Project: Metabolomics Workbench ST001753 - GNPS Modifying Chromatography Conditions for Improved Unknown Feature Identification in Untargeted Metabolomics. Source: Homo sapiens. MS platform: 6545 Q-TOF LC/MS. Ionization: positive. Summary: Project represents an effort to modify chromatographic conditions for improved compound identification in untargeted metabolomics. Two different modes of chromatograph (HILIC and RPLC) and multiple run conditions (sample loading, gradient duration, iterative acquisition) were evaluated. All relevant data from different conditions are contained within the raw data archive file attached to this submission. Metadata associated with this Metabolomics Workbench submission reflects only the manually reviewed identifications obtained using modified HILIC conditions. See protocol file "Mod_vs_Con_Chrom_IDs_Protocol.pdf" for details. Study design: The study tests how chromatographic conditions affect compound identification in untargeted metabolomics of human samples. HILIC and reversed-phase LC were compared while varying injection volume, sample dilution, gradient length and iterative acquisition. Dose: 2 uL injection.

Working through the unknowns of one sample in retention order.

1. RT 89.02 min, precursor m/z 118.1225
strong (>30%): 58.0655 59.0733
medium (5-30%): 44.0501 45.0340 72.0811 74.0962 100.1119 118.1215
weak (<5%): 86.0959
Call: [M+H]+ of C6H15NO, probably N,N-Diethylethanolamine, CCN(CC)CCO. Class: Organonitrogen compounds.
Chance of each structure for C6H15NO [M+H]+: N,N-Diethylethanolamine, CCN(CC)CCO 80%; not listed 20%
Peak assignments: 44.0501: C2H6N+ (loss of C4H10O); 45.0340: C2H5O+ (loss of C4H11N); 58.0655: C3H8N+ (loss of C3H8O); 72.0811: C4H10N+ (loss of C2H6O); 74.0962: C4H12N+ (loss of C2H4O); 100.1119: C6H14N+ (loss of H2O); 118.1215: C6H16NO+ precursor

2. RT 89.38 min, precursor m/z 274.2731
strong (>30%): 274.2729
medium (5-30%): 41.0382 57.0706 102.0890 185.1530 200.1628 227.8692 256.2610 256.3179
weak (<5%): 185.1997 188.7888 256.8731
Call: Ion formula C16H36NO2+; adduct and structure open.

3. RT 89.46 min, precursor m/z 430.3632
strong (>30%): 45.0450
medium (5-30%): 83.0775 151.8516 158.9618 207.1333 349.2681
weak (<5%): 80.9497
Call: Formula candidates: C23H48N3O4+ (38% of fragment height).
